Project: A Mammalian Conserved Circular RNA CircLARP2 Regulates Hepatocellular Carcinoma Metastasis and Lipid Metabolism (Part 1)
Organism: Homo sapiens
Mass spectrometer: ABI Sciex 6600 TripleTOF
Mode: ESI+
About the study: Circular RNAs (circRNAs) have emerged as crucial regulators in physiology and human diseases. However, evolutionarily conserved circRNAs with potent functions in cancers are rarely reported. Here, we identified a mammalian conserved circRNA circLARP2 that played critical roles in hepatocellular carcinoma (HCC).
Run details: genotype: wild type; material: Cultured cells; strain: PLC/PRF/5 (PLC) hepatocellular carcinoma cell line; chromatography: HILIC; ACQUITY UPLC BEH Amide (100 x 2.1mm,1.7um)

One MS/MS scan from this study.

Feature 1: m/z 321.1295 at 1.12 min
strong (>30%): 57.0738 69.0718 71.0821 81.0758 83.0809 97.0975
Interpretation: Composition C12H26KO7+; not identified further. This ion alone may not settle the call. Some main peaks are unassigned, so the spectrum may be mixed.
